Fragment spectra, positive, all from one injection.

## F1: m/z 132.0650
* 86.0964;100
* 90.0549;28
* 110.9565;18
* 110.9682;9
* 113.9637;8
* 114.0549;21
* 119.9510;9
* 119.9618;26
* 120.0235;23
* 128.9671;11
C5H10NO3+; most likely C5H9NO3 as [M+H]+. No structure assigned. Some main peaks are unassigned, so the spectrum may be mixed. Retention time: 430 s.

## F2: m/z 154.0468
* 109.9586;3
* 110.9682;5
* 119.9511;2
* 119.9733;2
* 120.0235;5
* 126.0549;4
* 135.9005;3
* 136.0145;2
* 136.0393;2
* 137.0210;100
C5H9NNaO3+; most likely C5H9NO3 as [M+Na]+. No structure assigned. This ion alone may not settle the call. (p = 0.72). Retention time: 432 s.
Peak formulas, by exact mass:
137.0210: C5H6NaO3+ (NH3 lost)

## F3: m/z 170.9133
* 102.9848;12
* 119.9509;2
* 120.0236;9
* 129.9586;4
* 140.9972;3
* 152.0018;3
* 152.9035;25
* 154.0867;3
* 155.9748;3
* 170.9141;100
Mass differences fit H2O to 152.9035. Retention time: 445 s.

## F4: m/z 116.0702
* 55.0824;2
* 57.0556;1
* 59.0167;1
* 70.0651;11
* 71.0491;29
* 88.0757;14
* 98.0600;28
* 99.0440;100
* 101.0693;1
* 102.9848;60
C5H10NO2+; most likely C5H9NO2 as [M+H]+. No structure assigned. (p = 0.77). Retention time: 452 s.
Peak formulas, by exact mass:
99.0440: C5H7O2+ (NH3 lost)
98.0600: C5H8NO+ (H2O lost)
88.0757: C4H10NO+ (CO lost)
71.0491: C4H7O+ (CH3NO lost)
70.0651: C4H8N+ (CH2O2 lost)

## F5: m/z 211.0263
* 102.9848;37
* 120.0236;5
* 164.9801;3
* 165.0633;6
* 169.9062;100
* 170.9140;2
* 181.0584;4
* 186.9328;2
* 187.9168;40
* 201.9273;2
Reads as inorganic or metal-containing ion. (p = 0.80). Retention time: 455 s.

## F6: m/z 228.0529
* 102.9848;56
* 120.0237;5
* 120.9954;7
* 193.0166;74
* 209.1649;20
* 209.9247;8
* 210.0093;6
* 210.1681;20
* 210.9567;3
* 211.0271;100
Tentative composition C6H14NO6S+. (p = 0.69). Retention time: 456 s.
Chance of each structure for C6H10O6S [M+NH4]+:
3-(2-carboxyethylsulfonyl)propanoic acid, O=C(O)CCS(=O)(=O)CCC(=O)O (0.24)
O=C(O)C(O)CSCC(O)C(=O)O (0.03)
none of these (0.73)
Peak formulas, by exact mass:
211.0271: C6H11O6S+ (NH3 lost)
193.0166: C6H9O5S+ (H2O + NH3 lost)
120.9954: C3H5O3S+
102.9848: C3H3O2S+

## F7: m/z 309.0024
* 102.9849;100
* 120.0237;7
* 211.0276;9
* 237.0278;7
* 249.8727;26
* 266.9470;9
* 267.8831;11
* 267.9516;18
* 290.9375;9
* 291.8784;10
Reads as inorganic or metal-containing ion. (p = 0.80). Retention time: 463 s.

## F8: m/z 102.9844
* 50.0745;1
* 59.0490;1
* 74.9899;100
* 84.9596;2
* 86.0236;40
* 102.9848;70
Mass differences fit CO to 74.9899. Retention time: 464 s.

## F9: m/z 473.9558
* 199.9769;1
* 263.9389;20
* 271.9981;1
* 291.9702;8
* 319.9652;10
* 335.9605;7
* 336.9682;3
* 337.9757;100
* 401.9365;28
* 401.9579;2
Reads as inorganic or metal-containing ion. (p = 0.80). Retention time: 465 s.

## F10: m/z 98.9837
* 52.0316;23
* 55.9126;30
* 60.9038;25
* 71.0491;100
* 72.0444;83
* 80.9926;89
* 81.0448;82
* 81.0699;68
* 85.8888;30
Unknown. Retention time: 473 s.

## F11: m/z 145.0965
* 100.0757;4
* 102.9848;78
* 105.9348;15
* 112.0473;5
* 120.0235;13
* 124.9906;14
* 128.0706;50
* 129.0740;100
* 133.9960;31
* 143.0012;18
C6H13N2O2+; most likely C6H12N2O2 as [M+H]+. No structure assigned. Some main peaks are unassigned, so the spectrum may be mixed. Retention time: 479 s.

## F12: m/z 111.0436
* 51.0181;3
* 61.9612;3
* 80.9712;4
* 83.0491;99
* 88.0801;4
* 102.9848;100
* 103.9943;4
Composition C6H7O2+; not identified further. Some main peaks are unassigned, so the spectrum may be mixed. Retention time: 486 s.

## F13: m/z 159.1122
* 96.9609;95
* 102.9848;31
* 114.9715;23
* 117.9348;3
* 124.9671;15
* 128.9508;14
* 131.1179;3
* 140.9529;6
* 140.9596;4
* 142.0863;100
Tentative composition C7H15N2O2+. Some main peaks are unassigned, so the spectrum may be mixed. Retention time: 494 s.

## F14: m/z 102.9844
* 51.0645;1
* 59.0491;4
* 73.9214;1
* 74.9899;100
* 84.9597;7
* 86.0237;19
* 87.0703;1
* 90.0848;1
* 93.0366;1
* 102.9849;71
Mass differences fit CO to 74.9899. Retention time: 497 s.

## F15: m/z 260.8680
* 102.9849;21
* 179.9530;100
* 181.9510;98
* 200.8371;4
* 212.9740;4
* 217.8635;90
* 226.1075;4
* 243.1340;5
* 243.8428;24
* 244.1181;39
Reads as inorganic or metal-containing ion. (p = 0.80). Retention time: 498 s.

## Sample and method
Source given for the study: environmental samples
Mass spectrometer: LTQ Orbitrap Velos Pro
Microcosm type: abiotic
Material: stream water
Time: day 0
Setting: Alex Branch stream
Health: hydraulic fracturing impacted
Treatment: DBNPA biocide
Study: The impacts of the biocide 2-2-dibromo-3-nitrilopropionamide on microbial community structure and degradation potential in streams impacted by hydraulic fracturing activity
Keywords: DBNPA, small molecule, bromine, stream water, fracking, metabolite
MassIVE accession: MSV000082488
